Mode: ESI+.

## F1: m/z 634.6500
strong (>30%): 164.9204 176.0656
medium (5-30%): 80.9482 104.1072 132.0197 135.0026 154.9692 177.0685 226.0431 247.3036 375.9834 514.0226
Likely inorganic or metal-containing ion. This scan alone may not settle the call. Observed at 31 s.

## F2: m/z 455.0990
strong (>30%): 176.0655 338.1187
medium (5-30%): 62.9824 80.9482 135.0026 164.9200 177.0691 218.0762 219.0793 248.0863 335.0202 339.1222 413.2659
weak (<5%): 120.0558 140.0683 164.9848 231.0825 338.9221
Likely inorganic or metal-containing ion. This scan alone may not settle the call. Observed at 32 s.

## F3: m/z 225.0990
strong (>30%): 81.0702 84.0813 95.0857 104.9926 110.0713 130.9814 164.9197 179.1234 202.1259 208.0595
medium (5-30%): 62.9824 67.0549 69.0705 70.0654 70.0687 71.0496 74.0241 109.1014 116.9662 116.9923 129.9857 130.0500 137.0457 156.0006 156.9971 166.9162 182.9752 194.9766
Likely inorganic or metal-containing ion. This scan alone may not settle the call. Observed at 32 s.

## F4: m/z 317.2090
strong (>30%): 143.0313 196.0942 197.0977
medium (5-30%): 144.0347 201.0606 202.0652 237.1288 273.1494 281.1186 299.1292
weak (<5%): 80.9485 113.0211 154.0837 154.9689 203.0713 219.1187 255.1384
Tentative composition C15H29N2O5+. This scan alone may not settle the call. Some main peaks are unassigned, so the spectrum may be mixed. Observed at 32 s.

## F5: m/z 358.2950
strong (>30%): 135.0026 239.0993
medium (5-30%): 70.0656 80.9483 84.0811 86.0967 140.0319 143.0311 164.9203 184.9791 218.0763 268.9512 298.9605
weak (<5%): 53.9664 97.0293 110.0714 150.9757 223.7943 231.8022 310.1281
Tentative composition C20H40NO4+. The call may need more than this one scan. Some main peaks are unassigned, so the spectrum may be mixed. Observed at 32 s.

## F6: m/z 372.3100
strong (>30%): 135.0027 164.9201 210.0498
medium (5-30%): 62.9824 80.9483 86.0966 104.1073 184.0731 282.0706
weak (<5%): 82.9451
The ion is C21H42NO4+. This scan alone may not settle the call. Some main peaks are unassigned, so the spectrum may be mixed. Observed at 32 s.

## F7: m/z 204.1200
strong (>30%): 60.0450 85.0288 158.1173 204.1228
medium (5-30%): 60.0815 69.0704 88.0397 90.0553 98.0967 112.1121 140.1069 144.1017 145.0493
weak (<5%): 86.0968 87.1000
Likely inorganic or metal-containing ion. This scan alone may not settle the call. Observed at 32 s.

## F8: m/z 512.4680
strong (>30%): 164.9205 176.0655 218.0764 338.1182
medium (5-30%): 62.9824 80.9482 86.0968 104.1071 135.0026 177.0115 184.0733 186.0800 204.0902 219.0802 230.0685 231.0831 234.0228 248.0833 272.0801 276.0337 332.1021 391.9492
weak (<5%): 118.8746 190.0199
Fragments with one fitting formula: 104.1071 C5H14NO+, 86.0968 C5H12N+. Possible markers: 104.1071 (choline). Formula: undetermined. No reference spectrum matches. Observed at 33 s.

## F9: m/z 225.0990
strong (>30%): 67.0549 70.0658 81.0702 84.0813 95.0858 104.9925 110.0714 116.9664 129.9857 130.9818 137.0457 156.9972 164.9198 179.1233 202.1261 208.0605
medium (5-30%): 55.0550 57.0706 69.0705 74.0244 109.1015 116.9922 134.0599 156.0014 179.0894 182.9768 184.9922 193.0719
Likely inorganic or metal-containing ion. This scan alone may not settle the call. Observed at 33 s.

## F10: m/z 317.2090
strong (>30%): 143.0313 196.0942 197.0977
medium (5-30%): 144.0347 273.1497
Tentative composition C15H29N2O5+. This scan alone may not settle the call. Some main peaks are unassigned, so the spectrum may be mixed. Observed at 33 s.

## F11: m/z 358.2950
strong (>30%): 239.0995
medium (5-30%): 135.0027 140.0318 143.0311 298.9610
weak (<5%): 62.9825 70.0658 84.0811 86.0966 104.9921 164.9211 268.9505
Tentative composition C20H40NO4+. The call may need more than this one scan. Some main peaks are unassigned, so the spectrum may be mixed. Observed at 34 s.

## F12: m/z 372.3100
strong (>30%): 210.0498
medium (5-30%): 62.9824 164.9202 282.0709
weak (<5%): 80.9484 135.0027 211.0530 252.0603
The ion is C21H42NO4+. This scan alone may not settle the call. Some main peaks are unassigned, so the spectrum may be mixed. Observed at 34 s.

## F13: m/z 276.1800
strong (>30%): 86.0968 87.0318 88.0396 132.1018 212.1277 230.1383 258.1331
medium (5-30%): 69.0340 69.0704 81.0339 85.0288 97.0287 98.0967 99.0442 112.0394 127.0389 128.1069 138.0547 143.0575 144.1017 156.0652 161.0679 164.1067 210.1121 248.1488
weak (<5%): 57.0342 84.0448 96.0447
Likely inorganic or metal-containing ion. This scan alone may not settle the call. Observed at 34 s.

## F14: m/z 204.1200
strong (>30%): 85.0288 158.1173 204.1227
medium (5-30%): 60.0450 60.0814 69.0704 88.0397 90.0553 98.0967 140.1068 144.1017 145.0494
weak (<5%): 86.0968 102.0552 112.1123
Likely inorganic or metal-containing ion. This scan alone may not settle the call. Observed at 34 s.

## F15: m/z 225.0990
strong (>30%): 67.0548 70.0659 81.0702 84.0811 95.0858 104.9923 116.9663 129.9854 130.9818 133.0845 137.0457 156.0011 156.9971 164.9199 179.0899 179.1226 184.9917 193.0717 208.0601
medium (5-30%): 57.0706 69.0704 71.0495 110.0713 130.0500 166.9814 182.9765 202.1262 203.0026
Likely inorganic or metal-containing ion. This scan alone may not settle the call. Observed at 35 s.

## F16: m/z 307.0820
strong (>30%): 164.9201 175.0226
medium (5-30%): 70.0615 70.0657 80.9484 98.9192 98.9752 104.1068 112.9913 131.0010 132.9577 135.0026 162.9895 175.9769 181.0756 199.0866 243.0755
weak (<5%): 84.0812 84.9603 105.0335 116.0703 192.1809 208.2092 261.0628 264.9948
Fragments with one fitting formula: 104.1068 C5H14NO+, 70.0657 C4H8N+. Possible markers: 70.0657 (proline immonium). Formula: undetermined. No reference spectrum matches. Observed at 35 s.

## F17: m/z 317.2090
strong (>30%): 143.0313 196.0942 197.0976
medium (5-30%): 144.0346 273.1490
Tentative composition C15H29N2O5+. This scan alone may not settle the call. Some main peaks are unassigned, so the spectrum may be mixed. Observed at 35 s.

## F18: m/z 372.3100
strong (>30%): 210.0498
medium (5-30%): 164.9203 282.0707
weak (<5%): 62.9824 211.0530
The ion is C21H42NO4+. This scan alone may not settle the call. Some main peaks are unassigned, so the spectrum may be mixed. Observed at 35 s.

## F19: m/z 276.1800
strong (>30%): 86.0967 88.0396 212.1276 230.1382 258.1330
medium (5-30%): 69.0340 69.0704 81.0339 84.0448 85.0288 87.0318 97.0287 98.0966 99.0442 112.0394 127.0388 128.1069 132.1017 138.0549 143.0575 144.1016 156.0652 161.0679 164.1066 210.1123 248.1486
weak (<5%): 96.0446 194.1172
Likely inorganic or metal-containing ion. This scan alone may not settle the call. Observed at 35 s.

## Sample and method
Species: Papio
MS platform: Q Exactive
Preparation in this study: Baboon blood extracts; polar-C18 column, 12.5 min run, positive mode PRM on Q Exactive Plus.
Material: blood
Method: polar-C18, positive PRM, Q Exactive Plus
Data set: Massive UTEP BB Pos PRM 04192019
